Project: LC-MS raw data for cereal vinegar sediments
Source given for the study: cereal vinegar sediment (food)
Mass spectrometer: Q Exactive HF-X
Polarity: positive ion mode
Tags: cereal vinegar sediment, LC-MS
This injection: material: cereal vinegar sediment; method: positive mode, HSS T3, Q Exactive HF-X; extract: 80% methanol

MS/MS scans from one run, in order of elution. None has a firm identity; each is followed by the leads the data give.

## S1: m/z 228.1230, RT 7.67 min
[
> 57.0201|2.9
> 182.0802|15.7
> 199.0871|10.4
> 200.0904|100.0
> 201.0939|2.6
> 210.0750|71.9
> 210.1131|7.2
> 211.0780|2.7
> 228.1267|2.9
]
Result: The ion is C11H18NO4+. This ion alone may not settle the call.

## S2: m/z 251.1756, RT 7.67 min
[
> 69.0707|2.5 C5H9+
> 70.0659|2.0 C4H8N+
> 126.0918|1.4 C7H12NO+
> 138.0554|20.1 C7H8NO2+
> 142.0503|1.9
> 206.0819|1.5
> 223.1445|1.4 C12H19N2O2+
> 233.0446|2.0
> 234.1130|1.6
> 251.1757|100.0 C14H23N2O2+ (precursor)
]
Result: Best ion formula, uncertain: C14H23N2O2+.

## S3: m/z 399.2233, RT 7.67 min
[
> 70.0660|14.9 C4H8N+
> 72.0816|12.4 C4H10N+
> 86.0972|100.0 C5H12N+
> 116.0713|9.4 C5H10NO2+
> 144.1023|12.8 C7H14NO2+
> 177.1026|9.0 C10H13N2O+
> 183.1133|9.7 C9H15N2O2+
> 189.1239|15.5 C8H17N2O3+
> 321.1231|9.4
> 381.1518|13.9
]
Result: Likely formula C18H30N4O6 ([M+H]+, ion C18H31N4O6+).

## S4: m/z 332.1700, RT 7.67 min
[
> 70.0659|16.3
> 72.0816|40.5
> 86.0972|100.0
> 136.0625|15.7
> 171.1500|18.0
> 173.1292|46.5
> 174.1129|31.1 C8H16NO3+
> 201.1240|15.9
> 219.1346|41.0
> 314.1034|21.2
]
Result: Best ion formula, uncertain: C15H26NO7+. The call may need more than this one scan.

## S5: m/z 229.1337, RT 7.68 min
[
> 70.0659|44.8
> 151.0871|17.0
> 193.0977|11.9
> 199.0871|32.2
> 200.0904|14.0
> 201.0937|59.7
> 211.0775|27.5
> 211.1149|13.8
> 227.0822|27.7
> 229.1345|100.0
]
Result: Losses from the precursor: C6H6 to 151.0871. By mass alone: 151.0871 C8H11N2O+, 70.0659 C4H8N+. Commonly read as 70.0659 (proline immonium), though other structures fit. Formula: undetermined. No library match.

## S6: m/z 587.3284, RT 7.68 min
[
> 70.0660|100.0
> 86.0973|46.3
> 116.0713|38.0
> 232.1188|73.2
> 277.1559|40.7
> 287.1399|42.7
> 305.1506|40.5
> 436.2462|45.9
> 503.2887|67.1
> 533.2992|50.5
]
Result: Losses from the precursor: 3 H2O to 533.2992. By mass alone: 116.0713 C5H10NO2+, 86.0973 C5H12N+, 70.0660 C4H8N+. Commonly read as 86.0973 (leucine or isoleucine immonium), 70.0660 (proline immonium), though other structures fit. Tentative formulas, best first: C27H47N4O10+ (score 0.14, explains 92%). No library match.

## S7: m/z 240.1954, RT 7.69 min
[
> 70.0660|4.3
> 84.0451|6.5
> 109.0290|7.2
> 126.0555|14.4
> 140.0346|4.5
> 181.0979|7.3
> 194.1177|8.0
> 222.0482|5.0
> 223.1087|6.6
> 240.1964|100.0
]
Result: Best ion formula, uncertain: C14H26NO2+. This ion alone may not settle the call.

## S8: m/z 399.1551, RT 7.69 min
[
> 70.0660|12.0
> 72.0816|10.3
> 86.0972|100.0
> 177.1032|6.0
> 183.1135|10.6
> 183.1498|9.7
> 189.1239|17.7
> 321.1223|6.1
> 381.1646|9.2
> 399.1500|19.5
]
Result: Tentative formulas, best first: C21H23N2O6+ (score 0.65, explains 83%). The first would be C21H22N2O6 as [M+H]+. Under C21H23N2O6+: peaks explained: 183.1135 C9H15N2O2+, 177.1032 C10H13N2O+, 86.0972 C5H12N+, 72.0816 C4H10N+, 70.0660 C4H8N+. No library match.

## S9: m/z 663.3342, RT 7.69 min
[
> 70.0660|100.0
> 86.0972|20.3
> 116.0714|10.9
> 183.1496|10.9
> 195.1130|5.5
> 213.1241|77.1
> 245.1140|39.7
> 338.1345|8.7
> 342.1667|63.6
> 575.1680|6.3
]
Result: By mass alone: 116.0714 C5H10NO2+, 86.0972 C5H12N+, 70.0660 C4H8N+. Commonly read as 86.0972 (leucine or isoleucine immonium), 70.0660 (proline immonium), though other structures fit. Formula: undetermined. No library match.

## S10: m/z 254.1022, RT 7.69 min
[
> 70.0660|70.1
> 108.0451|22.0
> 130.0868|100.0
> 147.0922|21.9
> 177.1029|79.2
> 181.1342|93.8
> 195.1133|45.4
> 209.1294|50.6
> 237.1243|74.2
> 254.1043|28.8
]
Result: The ion is C12H16NO5+. A better scan would help confirm this. Much of the strong signal is not assigned to this ion.

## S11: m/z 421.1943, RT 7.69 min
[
> 70.0660|24.4 C4H8N+
> 72.0817|9.6 C4H10N+
> 86.0972|13.6 C5H12N+
> 137.1080|11.5 C8H13N2+
> 217.1342|9.3 C13H17N2O+
> 232.1063|11.5
> 234.1131|7.9 C13H16NO3+
> 259.1085|13.0
> 277.1541|7.6 C13H22N2NaO3+
> 305.1871|100.0 C17H25N2O3+
]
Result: Best ion formula, uncertain: C19H30N2NaO7+. This ion alone may not settle the call.

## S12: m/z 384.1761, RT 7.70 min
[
> 70.0660|25.0 C4H8N+
> 72.0816|5.1 C4H10N+
> 84.0451|11.5 C4H6NO+
> 86.0972|8.2 C5H12N+
> 116.0713|6.0 C5H10NO2+
> 130.0868|4.4 C6H12NO2+
> 144.1024|100.0 C7H14NO2+
> 195.0768|8.3 C9H11N2O3+
> 213.0874|5.3 C9H13N2O4+
> 366.1298|3.5
]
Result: Best ion formula, uncertain: C17H26N3O7+.

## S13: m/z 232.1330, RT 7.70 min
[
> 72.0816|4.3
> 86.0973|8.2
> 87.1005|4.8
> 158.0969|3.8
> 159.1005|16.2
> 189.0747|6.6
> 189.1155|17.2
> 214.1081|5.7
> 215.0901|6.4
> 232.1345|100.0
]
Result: The ion is C14H18NO2+.

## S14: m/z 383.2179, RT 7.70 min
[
> 70.0659|35.9 C4H8N+
> 84.0451|13.4 C4H6NO+
> 86.0972|25.8 C5H12N+
> 138.0553|23.4 C7H8NO2+
> 144.1025|83.3 C7H14NO2+
> 156.0656|18.3 C7H10NO3+
> 230.1396|54.4 C11H20NO4+
> 337.1790|14.7
> 365.2106|65.5
> 383.2177|100.0 C19H31N2O6+ (precursor)
]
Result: Best ion formula, uncertain: C19H31N2O6+.

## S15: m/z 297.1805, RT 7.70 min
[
> 85.0292|6.2 C4H5O2+
> 135.0920|8.9 C8H11N2+
> 177.1029|44.9 C10H13N2O+
> 195.1134|100.0 C10H15N2O2+
> 209.0653|7.2
> 213.1241|5.6 C10H17N2O3+
> 251.1429|6.6
> 279.1353|20.6
> 280.1185|11.5
> 297.1828|56.0 C15H25N2O4+ (precursor)
]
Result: Best ion formula, uncertain: C15H25N2O4+. This ion alone may not settle the call.
